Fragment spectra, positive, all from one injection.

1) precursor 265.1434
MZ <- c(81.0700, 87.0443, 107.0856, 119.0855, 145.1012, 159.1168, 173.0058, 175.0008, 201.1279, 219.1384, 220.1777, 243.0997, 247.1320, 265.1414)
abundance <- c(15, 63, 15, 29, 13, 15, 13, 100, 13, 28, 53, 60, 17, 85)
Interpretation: Ion formula C15H21O4+; adduct and structure open. Elutes at 429 s.

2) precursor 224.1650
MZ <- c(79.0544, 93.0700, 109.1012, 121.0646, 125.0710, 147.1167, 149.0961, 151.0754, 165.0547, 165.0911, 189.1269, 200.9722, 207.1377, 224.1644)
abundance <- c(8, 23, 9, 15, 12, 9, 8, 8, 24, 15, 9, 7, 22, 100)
annotation <- c("C6H7+", "C7H9+", "C8H13+", "C8H9O+", NA, "C11H15+", "C10H13O+", "C9H11O2+", NA, "C10H13O2+", "C13H17O+", NA, "C13H19O2+", "C13H22NO2+ (precursor)")
Interpretation: Tentative composition C13H22NO2+. Elutes at 430 s.

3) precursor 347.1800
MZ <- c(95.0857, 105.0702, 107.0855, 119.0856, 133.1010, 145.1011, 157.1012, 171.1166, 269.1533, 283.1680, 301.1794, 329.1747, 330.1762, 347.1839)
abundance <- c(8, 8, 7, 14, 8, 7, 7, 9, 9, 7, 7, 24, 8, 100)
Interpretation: Low-mass fragments fit 171.1166 C13H15+, 157.1012 C12H13+, 145.1011 C11H13+, 133.1010 C10H13+, 119.0856 C9H11+, 107.0855 C8H11+, 105.0702 C8H9+, 95.0857 C7H11+. No confident formula. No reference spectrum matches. Elutes at 428 s.

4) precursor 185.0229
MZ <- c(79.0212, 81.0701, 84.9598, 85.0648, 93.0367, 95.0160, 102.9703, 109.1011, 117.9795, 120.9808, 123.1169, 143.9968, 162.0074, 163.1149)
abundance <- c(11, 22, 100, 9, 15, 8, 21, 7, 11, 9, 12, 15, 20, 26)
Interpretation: Reads as calcium adduct ion (CaC5H9N2O3+). This scan alone may not settle the call. Elutes at 431 s.

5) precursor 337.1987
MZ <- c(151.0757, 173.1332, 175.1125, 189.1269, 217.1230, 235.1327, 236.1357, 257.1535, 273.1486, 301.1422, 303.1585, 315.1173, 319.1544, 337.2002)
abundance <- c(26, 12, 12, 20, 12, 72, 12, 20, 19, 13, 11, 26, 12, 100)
annotation <- c("C9H11O2+", "C13H17+", "C12H15O+", "C13H17O+", "C14H17O2+", "C14H19O3+", NA, "C17H21O2+", "C17H21O3+", NA, "C18H23O4+", NA, NA, "C19H29O5+ (precursor)")
Interpretation: Ion formula C19H29O5+; adduct and structure open. This scan alone may not settle the call. Elutes at 431 s.

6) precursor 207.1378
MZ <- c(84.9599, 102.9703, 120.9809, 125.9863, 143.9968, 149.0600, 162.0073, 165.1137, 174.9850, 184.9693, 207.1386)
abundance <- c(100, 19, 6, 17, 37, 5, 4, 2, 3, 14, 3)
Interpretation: Tentative composition C13H19O2+. This scan alone may not settle the call. Much of the strong signal is not assigned to this ion. Elutes at 433 s.

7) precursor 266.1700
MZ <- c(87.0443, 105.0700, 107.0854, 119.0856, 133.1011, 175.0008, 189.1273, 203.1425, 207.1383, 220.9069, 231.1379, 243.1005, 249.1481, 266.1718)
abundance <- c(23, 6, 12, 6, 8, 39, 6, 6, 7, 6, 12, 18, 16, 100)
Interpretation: Low-mass fragments fit 133.1011 C10H13+, 119.0856 C9H11+, 107.0854 C8H11+, 105.0700 C8H9+, 87.0443 C4H7O2+. No confident formula. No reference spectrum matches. Elutes at 430 s.

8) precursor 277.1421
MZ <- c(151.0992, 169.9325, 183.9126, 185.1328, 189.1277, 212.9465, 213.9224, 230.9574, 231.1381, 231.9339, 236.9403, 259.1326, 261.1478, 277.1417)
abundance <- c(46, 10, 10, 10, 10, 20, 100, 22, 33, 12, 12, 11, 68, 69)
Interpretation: Ion formula C16H21O4+; adduct and structure open. This scan alone may not settle the call. Much of the strong signal is not assigned to this ion. Elutes at 429 s.

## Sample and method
Source given for the study: environmental samples
Mass spectrometer: Q Exactive
Study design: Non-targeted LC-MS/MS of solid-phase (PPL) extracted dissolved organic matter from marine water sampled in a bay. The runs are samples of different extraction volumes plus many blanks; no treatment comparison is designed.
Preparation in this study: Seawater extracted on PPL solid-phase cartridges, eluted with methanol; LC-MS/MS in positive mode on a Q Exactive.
Method: positive mode
Extract: PPL solid-phase extraction
Material: seawater dissolved organic matter
Data set: Marine DOM Hawaii K-Bay Survey
MassIVE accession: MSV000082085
